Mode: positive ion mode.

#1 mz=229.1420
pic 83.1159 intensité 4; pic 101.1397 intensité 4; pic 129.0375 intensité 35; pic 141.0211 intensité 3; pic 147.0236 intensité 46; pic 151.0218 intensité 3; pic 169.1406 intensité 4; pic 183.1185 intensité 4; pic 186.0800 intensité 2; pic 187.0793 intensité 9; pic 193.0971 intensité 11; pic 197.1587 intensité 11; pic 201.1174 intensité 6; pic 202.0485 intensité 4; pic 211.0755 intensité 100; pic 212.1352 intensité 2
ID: Tentative composition C12H21O4+. This scan alone may not settle the call. Much of the strong signal is not assigned to this ion. RT = 634 s

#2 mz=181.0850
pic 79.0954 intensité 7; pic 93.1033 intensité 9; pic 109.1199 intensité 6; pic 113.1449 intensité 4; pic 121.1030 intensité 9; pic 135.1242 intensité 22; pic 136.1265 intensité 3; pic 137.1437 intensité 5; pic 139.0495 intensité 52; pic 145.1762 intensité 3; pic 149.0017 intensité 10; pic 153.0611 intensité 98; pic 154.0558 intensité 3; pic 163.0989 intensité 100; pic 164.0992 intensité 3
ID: Tentative composition C10H13O3+. This scan alone may not settle the call. Much of the strong signal is not assigned to this ion. RT = 674 s

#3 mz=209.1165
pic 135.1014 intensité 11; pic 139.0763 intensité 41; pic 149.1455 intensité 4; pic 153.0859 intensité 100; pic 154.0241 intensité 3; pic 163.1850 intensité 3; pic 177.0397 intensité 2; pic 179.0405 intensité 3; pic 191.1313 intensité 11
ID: The ion is C12H17O3+. This scan alone may not settle the call. Much of the strong signal is not assigned to this ion. RT = 697 s

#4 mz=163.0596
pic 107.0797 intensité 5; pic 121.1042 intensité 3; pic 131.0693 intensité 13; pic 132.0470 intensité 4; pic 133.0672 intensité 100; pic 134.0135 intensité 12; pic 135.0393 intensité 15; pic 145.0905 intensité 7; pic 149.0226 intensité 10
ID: Tentative composition C6H11O5+. This scan alone may not settle the call. Much of the strong signal is not assigned to this ion. RT = 644 s

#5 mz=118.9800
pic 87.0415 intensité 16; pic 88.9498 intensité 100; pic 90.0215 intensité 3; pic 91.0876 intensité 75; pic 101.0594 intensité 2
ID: Reads as inorganic or metal-containing ion. This scan alone may not settle the call. Estimated probability 0.78. RT = 638 s

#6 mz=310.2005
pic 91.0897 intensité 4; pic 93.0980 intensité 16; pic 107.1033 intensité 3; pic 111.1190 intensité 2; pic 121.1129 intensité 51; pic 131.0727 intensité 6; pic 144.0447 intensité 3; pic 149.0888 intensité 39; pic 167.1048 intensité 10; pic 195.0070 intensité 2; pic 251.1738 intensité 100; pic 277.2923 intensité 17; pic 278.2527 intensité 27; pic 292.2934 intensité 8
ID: Tentative composition C15H29NNaO4+. Another ion of the same compound would help confirm this. Much of the strong signal is not assigned to this ion. RT = 628 s

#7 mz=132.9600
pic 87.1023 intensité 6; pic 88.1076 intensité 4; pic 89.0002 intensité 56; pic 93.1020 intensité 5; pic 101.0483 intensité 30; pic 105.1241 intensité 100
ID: Reads as inorganic or metal-containing ion. This scan alone may not settle the call. Estimated probability 0.78. RT = 664 s

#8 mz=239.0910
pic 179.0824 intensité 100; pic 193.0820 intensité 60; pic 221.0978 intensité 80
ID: Tentative composition C12H15O5+. This scan alone may not settle the call. Much of the strong signal is not assigned to this ion. RT = 617 s

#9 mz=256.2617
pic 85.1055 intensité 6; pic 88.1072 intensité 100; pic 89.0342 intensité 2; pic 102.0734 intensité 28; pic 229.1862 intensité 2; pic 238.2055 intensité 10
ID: Tentative composition C16H34NO+. This scan alone may not settle the call. RT = 667 s

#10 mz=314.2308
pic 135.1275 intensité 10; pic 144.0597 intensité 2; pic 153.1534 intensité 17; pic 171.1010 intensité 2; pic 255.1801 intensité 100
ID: Tentative composition C17H32NO4+. This scan alone may not settle the call. Much of the strong signal is not assigned to this ion. RT = 646 s

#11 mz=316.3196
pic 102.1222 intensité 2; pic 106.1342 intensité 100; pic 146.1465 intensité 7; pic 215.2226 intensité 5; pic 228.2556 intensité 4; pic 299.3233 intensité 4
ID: Tentative composition C19H42NO2+. This scan alone may not settle the call. Much of the strong signal is not assigned to this ion. RT = 679 s

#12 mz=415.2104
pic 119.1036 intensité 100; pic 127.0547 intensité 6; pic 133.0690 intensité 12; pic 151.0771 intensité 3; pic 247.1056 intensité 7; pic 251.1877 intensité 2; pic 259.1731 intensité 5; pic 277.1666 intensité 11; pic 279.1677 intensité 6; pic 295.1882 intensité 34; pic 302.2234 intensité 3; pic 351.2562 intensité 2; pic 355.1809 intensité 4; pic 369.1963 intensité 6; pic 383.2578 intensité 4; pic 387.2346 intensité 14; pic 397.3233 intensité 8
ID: Tentative composition C24H31O6+. This scan alone may not settle the call. Much of the strong signal is not assigned to this ion. RT = 689 s

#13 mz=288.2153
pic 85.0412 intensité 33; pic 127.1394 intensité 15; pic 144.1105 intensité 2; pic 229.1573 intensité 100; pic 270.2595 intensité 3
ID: Tentative composition C15H30NO4+. This scan alone may not settle the call. Much of the strong signal is not assigned to this ion. RT = 630 s

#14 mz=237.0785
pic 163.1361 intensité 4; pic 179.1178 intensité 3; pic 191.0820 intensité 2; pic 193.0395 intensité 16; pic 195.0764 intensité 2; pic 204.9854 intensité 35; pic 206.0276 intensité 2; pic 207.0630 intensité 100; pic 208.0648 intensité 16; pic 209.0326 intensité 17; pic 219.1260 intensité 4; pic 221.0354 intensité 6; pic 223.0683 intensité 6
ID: Reads as siloxane background ion. This scan alone may not settle the call. Estimated probability 0.93. RT = 688 s

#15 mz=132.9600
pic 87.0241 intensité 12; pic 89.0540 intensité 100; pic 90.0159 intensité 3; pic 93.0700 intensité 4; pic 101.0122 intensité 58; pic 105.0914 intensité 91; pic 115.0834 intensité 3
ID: Reads as inorganic or metal-containing ion. This scan alone may not settle the call. Estimated probability 0.78. RT = 627 s

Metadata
Organism or sample type: Homo sapiens
Instrument: LTQ Orbitrap Velos (Thermo Scientific)
Preparation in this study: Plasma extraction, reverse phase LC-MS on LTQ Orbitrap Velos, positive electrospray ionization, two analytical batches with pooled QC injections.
Material: maternal plasma
Dataset: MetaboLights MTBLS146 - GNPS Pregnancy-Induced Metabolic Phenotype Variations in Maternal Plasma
Tags: Homo sapiens
Accession: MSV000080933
